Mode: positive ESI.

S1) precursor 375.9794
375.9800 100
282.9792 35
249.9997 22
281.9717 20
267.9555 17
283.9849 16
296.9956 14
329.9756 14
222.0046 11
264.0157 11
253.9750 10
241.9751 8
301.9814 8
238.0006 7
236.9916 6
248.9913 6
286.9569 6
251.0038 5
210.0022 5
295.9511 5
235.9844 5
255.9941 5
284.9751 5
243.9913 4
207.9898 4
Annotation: Mass differences fit CH2O2 to 329.9756, C2H2O3 to 301.9814. tR 8.9 min.

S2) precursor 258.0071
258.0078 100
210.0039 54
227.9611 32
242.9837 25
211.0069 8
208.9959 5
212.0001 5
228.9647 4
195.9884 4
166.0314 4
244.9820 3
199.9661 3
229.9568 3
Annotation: Best ion formula, uncertain: C10H12NOS3+. tR 9.4 min.
Ranked candidates for C10H11NOS3 [M+H]+: 13% CSc1cc(O)c(SC)c2sc(C)nc12 (in silico); 87% something else
Assigned peaks: 166.0314: C8H8NOS+ loss of C2H4S2; 195.9884: C8H6NOS2+ loss of C2H6S; 199.9661: C7H6NS3+ loss of C3H6O; 210.0039: C9H8NOS2+ loss of CH4S; 227.9611: C8H6NOS3+ loss of C2H6; 258.0078: precursor

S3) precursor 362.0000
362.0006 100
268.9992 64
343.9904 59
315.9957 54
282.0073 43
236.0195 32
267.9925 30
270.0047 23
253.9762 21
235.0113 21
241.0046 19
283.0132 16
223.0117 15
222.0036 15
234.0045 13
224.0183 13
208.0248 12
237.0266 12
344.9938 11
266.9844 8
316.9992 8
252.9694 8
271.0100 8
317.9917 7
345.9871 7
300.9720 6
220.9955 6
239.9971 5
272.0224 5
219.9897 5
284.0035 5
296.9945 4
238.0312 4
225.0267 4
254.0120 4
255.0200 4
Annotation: Reads as metal adduct ion. tR 9.4 min.

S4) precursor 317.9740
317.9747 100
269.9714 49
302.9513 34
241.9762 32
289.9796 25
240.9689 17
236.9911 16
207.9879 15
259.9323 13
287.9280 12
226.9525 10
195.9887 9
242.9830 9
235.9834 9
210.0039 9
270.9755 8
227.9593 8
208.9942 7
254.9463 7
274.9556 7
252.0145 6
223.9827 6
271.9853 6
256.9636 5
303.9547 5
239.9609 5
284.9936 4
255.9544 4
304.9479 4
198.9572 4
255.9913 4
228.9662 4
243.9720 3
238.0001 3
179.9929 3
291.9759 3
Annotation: Reads as inorganic or metal-containing ion. tR 9.6 min.

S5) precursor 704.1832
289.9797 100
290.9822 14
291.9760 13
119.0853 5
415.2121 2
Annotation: By mass alone: 119.0853 C9H11+. Candidate ion formulas, none certain: C32H34NO17+ 0.25. tR 10.2 min.

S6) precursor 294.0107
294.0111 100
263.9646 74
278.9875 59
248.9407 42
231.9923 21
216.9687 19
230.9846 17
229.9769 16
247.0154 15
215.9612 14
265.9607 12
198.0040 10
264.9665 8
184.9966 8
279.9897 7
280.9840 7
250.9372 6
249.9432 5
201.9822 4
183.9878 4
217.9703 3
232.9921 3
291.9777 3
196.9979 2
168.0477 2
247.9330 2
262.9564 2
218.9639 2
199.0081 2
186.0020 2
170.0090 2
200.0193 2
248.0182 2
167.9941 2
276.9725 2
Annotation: Reads as inorganic or metal-containing ion. tR 10.4 min.

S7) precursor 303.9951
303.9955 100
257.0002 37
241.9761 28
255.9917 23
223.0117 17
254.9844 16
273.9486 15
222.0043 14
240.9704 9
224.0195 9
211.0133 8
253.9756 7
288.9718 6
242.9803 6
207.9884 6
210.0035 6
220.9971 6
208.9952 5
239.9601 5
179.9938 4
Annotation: Mass differences fit CH4S to 255.9917. Candidate ion formulas, none certain: C10H10NO6S2+ 0.36. tR 10.7 min.

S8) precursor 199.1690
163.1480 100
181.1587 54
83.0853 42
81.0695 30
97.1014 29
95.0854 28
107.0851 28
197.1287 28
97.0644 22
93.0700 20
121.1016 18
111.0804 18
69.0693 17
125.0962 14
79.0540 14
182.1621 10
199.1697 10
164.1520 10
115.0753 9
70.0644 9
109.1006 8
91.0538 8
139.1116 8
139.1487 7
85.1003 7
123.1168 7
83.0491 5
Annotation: Tentatively 5-Dodecanolide, CCCCCCCC1CCCC(=O)O1 (C12H22O2, [M+H]+). Class: Lactones. tR 11.6 min.
Ranked candidates: 64% 5-Dodecanolide, CCCCCCCC1CCCC(=O)O1 as [M+H]+; 7% 7-Hexyloxepan-2-one, CCCCCCC1CCCCC(=O)O1 as [M+H]+; 6% 3-hydroxylauric acid, CCCCCCCCCC(O)CC(=O)O as [M+H-H2O]+; 3% gamma-Dodecalactone, CCCCCCCCC1CCC(=O)O1 as [M+H]+; 20% something else
Assigned peaks: 69.0693: C5H9+; 79.0540: C6H7+; 81.0695: C6H9+; 83.0491: C5H7O+; 83.0853: C6H11+; 85.1003: C6H13+; 91.0538: C7H7+; 93.0700: C7H9+; 95.0854: C7H11+; 97.0644: C6H9O+; 97.1014: C7H13+; 107.0851: C8H11+ loss of C4H12O2; 109.1006: C8H13+ loss of C4H10O2; 111.0804: C7H11O+ loss of C5H12O; 115.0753: C6H11O2+ loss of C6H12; 121.1016: C9H13+ loss of C3H10O2; 123.1168: C9H15+ loss of C3H8O2; 125.0962: C8H13O+ loss of C4H10O; 139.1116: C9H15O+ loss of C3H8O; 139.1487: C10H19+ loss of C2H4O2; 163.1480: C12H19+ loss of 2 H2O; 181.1587: C12H21O+ loss of H2O; 199.1697: precursor

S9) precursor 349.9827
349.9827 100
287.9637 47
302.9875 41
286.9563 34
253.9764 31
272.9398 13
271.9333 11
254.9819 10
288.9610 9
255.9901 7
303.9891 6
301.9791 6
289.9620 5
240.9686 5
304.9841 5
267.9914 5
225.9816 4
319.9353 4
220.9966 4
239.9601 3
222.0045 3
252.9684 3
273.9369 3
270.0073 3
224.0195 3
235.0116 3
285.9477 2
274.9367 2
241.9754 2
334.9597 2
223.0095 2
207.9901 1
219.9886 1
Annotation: Reads as inorganic or metal-containing ion. tR 11.9 min.

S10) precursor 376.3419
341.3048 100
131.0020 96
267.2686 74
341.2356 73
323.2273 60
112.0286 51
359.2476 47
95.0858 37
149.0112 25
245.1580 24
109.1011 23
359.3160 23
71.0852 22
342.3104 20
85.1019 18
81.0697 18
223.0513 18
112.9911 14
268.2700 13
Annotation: A weak lead: MG 18:0, C21H42O4, [M+NH4]+. Much of the strong signal is not assigned to this ion. tR 16.3 min.

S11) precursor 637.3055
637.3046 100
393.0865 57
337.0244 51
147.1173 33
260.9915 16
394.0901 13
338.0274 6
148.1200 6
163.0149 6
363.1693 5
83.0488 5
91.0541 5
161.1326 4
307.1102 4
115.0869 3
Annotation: By mass alone: 161.1326 C12H17+, 147.1173 C11H15+, 115.0869 C5H11N2O+, 91.0541 C7H7+. tR 17.0 min.

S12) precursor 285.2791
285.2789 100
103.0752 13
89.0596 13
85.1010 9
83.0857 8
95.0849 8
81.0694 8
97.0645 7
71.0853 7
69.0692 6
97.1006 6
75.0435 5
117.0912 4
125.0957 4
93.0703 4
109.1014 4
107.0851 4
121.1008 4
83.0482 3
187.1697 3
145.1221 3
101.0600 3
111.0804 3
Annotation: Tentatively stearic acid, CCCCCCCCCCCCCCCCCC(=O)O or a related isomer (C18H36O2, [M+H]+). Class: Fatty Acyls. tR 17.4 min.
Ranked candidates for C18H36O2 [M+H]+: 55% stearic acid, CCCCCCCCCCCCCCCCCC(=O)O; 3% 7,15-dimethylhexadecanoic acid, CC(C)CCCCCCCC(C)CCCCCC(=O)O; 3% 10,15-dimethylhexadecanoic acid, CC(C)CCCCC(C)CCCCCCCCC(=O)O; 39% something else
Assigned peaks: 69.0692: C5H9+; 71.0853: C5H11+; 75.0435: C3H7O2+; 81.0694: C6H9+; 83.0482: C5H7O+; 83.0857: C6H11+; 85.1010: C6H13+; 93.0703: C7H9+; 95.0849: C7H11+; 97.0645: C6H9O+; 97.1006: C7H13+; 101.0600: C5H9O2+; 103.0752: C5H11O2+; 107.0851: C8H11+; 109.1014: C8H13+; 111.0804: C7H11O+; 117.0912: C6H13O2+; 121.1008: C9H13+; 125.0957: C8H13O+; 145.1221: C8H17O2+; 187.1697: C11H23O2+ loss of C7H14; 285.2789: precursor

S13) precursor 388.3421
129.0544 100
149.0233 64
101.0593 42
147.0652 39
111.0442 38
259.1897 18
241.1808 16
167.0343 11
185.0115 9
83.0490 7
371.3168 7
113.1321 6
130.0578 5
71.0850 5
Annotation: Tentatively Di(2-ethylhexyl) adipate, CCCCC(CC)COC(=O)CCCCC(=O)OCC(CC)CCCC or a related isomer (C22H42O4, [M+NH4]+). tR 17.9 min.
Ranked candidates for C22H42O4 [M+NH4]+: 48% Di(2-ethylhexyl) adipate, CCCCC(CC)COC(=O)CCCCC(=O)OCC(CC)CCCC; 13% Dioctyl adipate, CCCCCCCCOC(=O)CCCCC(=O)OCCCCCCCC; 6% bis(6-methylheptyl) hexanedioate, CC(C)CCCCCOC(=O)CCCCC(=O)OCCCCCC(C)C; 3% bis(2,2,4-trimethylpentyl) hexanedioate, CC(C)CC(C)(C)COC(=O)CCCCC(=O)OCC(C)(C)CC(C)C; 30% something else
Assigned peaks: 71.0850: C5H11+; 83.0490: C5H7O+; 101.0593: C5H9O2+; 111.0442: C6H7O2+; 113.1321: C8H17+; 129.0544: C6H9O3+; 147.0652: C6H11O4+; 259.1897: C14H27O4+; 371.3168: C22H43O4+ loss of NH3

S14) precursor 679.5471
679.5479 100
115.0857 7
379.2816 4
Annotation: Best ion formula, uncertain: C39H76NaO7+. This ion alone may not settle the call. tR 19.0 min.

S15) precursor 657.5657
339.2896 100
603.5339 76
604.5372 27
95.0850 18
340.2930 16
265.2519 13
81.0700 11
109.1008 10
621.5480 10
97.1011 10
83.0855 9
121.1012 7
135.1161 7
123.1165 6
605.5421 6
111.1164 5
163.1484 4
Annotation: Best ion formula, uncertain: C39H77O7+. tR 19.0 min.
Assigned peaks: 81.0700: C6H9+; 83.0855: C6H11+; 95.0850: C7H11+; 97.1011: C7H13+; 109.1008: C8H13+; 111.1164: C8H15+; 121.1012: C9H13+; 123.1165: C9H15+; 135.1161: C10H15+; 163.1484: C12H19+; 265.2519: C18H33O+; 339.2896: C21H39O3+; 603.5339: C39H71O4+ loss of 3 H2O; 621.5480: C39H73O5+ loss of 2 H2O

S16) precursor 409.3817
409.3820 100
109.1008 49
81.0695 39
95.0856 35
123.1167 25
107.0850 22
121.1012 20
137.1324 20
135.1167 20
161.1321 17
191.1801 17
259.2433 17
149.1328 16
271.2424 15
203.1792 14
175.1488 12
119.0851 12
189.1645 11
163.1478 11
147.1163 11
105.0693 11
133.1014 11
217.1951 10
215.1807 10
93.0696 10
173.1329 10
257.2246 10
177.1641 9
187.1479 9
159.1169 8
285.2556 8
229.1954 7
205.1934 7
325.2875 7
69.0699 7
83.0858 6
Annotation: The ion is C30H49+. A better scan would help confirm this. tR 19.4 min.
Assigned peaks: 69.0699: C5H9+; 81.0695: C6H9+; 83.0858: C6H11+; 93.0696: C7H9+; 95.0856: C7H11+; 105.0693: C8H9+; 107.0850: C8H11+; 109.1008: C8H13+; 119.0851: C9H11+; 121.1012: C9H13+; 123.1167: C9H15+; 133.1014: C10H13+; 135.1167: C10H15+; 137.1324: C10H17+; 147.1163: C11H15+; 149.1328: C11H17+; 159.1169: C12H15+; 161.1321: C12H17+; 163.1478: C12H19+; 173.1329: C13H17+; 175.1488: C13H19+; 177.1641: C13H21+; 187.1479: C14H19+; 189.1645: C14H21+; 191.1801: C14H23+; 203.1792: C15H23+; 205.1934: C15H25+; 215.1807: C16H23+; 217.1951: C16H25+; 229.1954: C17H25+; 257.2246: C19H29+; 259.2433: C19H31+; 271.2424: C20H31+; 285.2556: C21H33+; 325.2875: C24H37+ loss of C6H12; 409.3820: precursor

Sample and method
Source: Burkholderia
Mass spectrometer: impact
Sample: medium: LB
Dataset: Burkholderia trimethoprim LB
